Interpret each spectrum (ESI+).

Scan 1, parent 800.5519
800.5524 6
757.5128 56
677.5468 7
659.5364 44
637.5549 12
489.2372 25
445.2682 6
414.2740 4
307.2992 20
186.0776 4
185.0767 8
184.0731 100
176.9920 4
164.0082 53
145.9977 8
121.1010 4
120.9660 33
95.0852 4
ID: Best ion formula, uncertain: C45H80NNaO7P+. Estimated probability 0.74. tR 58.5 min.
Peak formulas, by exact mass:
- 145.9977 C2H6NNaO3P+
- 164.0082 C2H8NNaO4P+
- 176.9920 C3H7NaO5P+
- 307.2992 C21H39O+
- 414.2740 C20H42NNaO4P+
- 445.2682 C21H43NaO6P+
- 489.2372 C25H39NaO6P+
- 637.5549 C43H73O3+
- 659.5364 C43H72NaO3+
- 757.5128 C43H75NaO7P+ loss of C2H5N
- 800.5524 C45H80NNaO7P+ precursor

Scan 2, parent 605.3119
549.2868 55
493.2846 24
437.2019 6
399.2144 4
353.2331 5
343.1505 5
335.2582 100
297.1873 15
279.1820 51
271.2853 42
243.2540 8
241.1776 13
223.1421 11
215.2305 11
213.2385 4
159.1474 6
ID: The ion is C33H51O6P2+. This scan alone may not settle the call. tR 57.9 min.

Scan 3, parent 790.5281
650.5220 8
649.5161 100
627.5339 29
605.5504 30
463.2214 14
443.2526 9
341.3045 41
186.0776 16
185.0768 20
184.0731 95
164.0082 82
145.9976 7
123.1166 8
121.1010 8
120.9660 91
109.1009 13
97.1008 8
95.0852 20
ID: Best ion formula, uncertain: C43H78NNaO8P+. This scan alone may not settle the call. Estimated probability 0.59. tR 57.0 min.
Peak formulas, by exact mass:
- 95.0852 C7H11+
- 97.1008 C7H13+
- 109.1009 C8H13+
- 121.1010 C9H13+
- 123.1166 C9H15+
- 145.9976 C2H6NNaO3P+
- 164.0082 C2H8NNaO4P+
- 341.3045 C21H41O3+
- 443.2526 C21H41NaO6P+
- 463.2214 C23H37NaO6P+
- 605.5504 C39H73O4+

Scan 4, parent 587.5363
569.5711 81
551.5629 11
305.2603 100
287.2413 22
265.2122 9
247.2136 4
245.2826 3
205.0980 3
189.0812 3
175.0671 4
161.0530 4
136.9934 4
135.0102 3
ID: Best ion formula, uncertain: C39H71O3+. This scan alone may not settle the call. Much of the strong signal is not assigned to this ion. tR 58.1 min.

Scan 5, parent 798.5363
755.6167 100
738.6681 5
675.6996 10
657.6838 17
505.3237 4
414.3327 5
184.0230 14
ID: The ion is C45H78NNaO7P+. This scan alone may not settle the call. Much of the strong signal is not assigned to this ion. tR 57.8 min.

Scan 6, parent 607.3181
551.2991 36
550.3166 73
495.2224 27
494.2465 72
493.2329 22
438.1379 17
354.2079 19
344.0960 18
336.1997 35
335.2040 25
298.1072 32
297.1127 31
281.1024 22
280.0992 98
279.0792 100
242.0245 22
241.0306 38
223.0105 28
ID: Best ion formula, uncertain: C33H51O6P2+. What was isolated is the M+2 isotope of that ion. tR 58.0 min.

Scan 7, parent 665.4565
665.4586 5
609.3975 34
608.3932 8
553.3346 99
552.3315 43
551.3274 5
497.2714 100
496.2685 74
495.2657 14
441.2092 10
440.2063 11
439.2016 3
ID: Best ion formula, uncertain: C42H64O4P+. What was isolated is the M+2 isotope of that ion. tR 58.8 min.

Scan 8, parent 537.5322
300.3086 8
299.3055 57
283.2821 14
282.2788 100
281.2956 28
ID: [M+H]+ of C34H68N2O2; a weak lead is N-[2-(hexadecanoylamino)ethyl]hexadecanamide, CCCCCCCCCCCCCCCC(=O)NCCNC(=O)CCCCCCCCCCCCCCC or something close to it. Estimated probability 0.68. tR 57.3 min.
Candidates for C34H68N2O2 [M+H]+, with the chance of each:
- N-[2-(hexadecanoylamino)ethyl]hexadecanamide, CCCCCCCCCCCCCCCC(=O)NCCNC(=O)CCCCCCCCCCCCCCC 0.68
- not listed 0.32
Peak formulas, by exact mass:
- 281.2956 C18H37N2+
- 282.2788 C18H36NO+
- 299.3055 C18H39N2O+

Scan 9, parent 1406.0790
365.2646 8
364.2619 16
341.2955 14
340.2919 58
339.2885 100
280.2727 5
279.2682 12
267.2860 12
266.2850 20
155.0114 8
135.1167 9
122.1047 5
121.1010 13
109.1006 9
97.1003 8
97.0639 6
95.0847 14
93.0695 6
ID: Low-mass fragments fit 135.1167 C10H15+, 121.1010 C9H13+, 109.1006 C8H13+, 93.0695 C7H9+. tR 57.8 min.

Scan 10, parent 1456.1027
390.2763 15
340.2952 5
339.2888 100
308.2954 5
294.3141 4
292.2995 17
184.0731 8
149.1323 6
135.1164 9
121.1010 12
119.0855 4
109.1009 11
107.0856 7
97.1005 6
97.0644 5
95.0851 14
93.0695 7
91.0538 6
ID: Likely the lipid PE O-36:3 (C41H78NO7P, [2M+H]+). This ion alone may not settle the call. Estimated probability 0.85. tR 58.1 min.
Peak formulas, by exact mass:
- 91.0538 C7H7+
- 93.0695 C7H9+
- 95.0851 C7H11+
- 97.0644 C6H9O+
- 97.1005 C7H13+
- 107.0856 C8H11+
- 109.1009 C8H13+
- 119.0855 C9H11+
- 121.1010 C9H13+
- 135.1164 C10H15+
- 149.1323 C11H17+
- 184.0731 C5H15NO4P+
- 292.2995 C20H38N+
- 294.3141 C20H40N+
- 308.2954 C20H38NO+
- 339.2888 C21H39O3+
- 390.2763 C20H41NO4P+

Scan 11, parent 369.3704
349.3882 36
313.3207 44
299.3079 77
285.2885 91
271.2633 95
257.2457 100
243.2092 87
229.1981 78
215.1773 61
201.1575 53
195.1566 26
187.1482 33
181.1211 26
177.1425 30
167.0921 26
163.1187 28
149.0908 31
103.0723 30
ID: Best ion formula, uncertain: C24H49O2+. Much of the strong signal is not assigned to this ion. tR 58.1 min.

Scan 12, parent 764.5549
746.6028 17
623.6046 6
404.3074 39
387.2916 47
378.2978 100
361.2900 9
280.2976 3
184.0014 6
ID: The ion is C44H79NO7P+. This scan alone may not settle the call. tR 57.1 min.

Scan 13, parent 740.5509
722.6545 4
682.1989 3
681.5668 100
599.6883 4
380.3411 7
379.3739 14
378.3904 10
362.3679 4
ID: The ion is C40H80NNaO7P+. This scan alone may not settle the call. tR 56.9 min.

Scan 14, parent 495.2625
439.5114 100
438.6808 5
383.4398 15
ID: The ion is C30H40O4P+. This scan alone may not settle the call. Much of the strong signal is not assigned to this ion. tR 58.9 min.

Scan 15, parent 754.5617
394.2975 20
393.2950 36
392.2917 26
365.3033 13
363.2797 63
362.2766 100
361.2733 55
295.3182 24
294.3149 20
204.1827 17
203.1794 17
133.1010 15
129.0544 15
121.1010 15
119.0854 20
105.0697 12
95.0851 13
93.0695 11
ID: Low-mass fragments fit 133.1010 C10H13+, 129.0544 C6H9O3+, 121.1010 C9H13+, 119.0854 C9H11+, 105.0697 C8H9+, 95.0851 C7H11+, 93.0695 C7H9+. tR 58.4 min.

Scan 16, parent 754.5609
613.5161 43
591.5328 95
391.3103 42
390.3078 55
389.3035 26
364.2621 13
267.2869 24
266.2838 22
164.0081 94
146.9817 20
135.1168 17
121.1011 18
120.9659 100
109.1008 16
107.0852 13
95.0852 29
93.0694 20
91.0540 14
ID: Low-mass fragments fit 135.1168 C10H15+, 121.1011 C9H13+, 109.1008 C8H13+, 107.0852 C8H11+, 95.0852 C7H11+, 93.0694 C7H9+, 91.0540 C7H7+. tR 57.5 min.

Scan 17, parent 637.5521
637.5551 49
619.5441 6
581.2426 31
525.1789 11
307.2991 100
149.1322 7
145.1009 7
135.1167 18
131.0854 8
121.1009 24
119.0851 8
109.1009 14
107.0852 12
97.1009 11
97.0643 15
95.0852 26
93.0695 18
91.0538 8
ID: Best ion formula, uncertain: C43H73O3+. tR 58.6 min.
Peak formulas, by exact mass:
- 91.0538 C7H7+
- 93.0695 C7H9+
- 95.0852 C7H11+
- 97.0643 C6H9O+
- 97.1009 C7H13+
- 107.0852 C8H11+
- 109.1009 C8H13+
- 119.0851 C9H11+
- 121.1009 C9H13+
- 131.0854 C10H11+
- 135.1167 C10H15+
- 145.1009 C11H13+
- 149.1322 C11H17+
- 307.2991 C21H39O+
- 619.5441 C43H71O2+ loss of H2O
- 637.5551 C43H73O3+ precursor

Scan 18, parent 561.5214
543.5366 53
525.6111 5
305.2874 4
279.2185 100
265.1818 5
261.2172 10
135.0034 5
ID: Best ion formula, uncertain: C37H69O3+. This scan alone may not settle the call. Much of the strong signal is not assigned to this ion. tR 57.8 min.

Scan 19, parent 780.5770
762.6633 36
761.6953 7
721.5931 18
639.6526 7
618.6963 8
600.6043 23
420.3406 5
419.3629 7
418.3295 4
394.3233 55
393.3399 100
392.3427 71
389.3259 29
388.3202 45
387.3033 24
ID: Best ion formula, uncertain: C45H81NO7P+. What was isolated is the M+2 isotope of that ion. Estimated probability 0.77. tR 58.5 min.

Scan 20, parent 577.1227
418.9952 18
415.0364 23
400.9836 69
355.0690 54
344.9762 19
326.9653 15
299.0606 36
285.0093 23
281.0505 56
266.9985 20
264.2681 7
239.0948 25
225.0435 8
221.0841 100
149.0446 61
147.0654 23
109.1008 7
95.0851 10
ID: Low-mass fragments fit 109.1008 C8H13+, 95.0851 C7H11+. tR 58.8 min.

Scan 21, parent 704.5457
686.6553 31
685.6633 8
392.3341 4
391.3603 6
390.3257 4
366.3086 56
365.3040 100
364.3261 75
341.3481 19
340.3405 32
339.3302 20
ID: Best ion formula, uncertain: C39H77NO7P+. What was isolated is the M+2 isotope of that ion. Estimated probability 0.51. tR 57.7 min.

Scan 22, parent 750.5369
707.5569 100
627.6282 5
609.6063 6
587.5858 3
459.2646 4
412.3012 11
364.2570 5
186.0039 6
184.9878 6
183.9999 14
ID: Best ion formula, uncertain: C41H78NNaO7P+. This scan alone may not settle the call. Much of the strong signal is not assigned to this ion. tR 58.0 min.

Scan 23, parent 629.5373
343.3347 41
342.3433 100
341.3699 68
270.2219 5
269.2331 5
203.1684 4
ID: Best ion formula, uncertain: C41H71O4+. What was isolated is the M+2 isotope of that ion. tR 56.9 min.

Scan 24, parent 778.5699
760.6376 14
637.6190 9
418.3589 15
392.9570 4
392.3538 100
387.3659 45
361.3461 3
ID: The ion is C45H81NO7P+. This scan alone may not settle the call. tR 58.4 min.

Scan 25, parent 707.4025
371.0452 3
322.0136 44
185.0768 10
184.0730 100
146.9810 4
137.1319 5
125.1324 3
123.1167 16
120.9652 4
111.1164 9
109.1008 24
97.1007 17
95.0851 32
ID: Low-mass fragments fit 123.1167 C9H15+, 111.1164 C8H15+, 109.1008 C8H13+, 97.1007 C7H13+, 95.0851 C7H11+. tR 58.5 min.

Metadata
Organism or sample type: Homo sapiens
MS platform: LTQ Orbitrap Velos
Sample metadata: treatment: MERS-CoV expressing RFP infection; method: lipidomics, positive mode; material: Calu-3 2B4 cells; time: 7 hours
Project: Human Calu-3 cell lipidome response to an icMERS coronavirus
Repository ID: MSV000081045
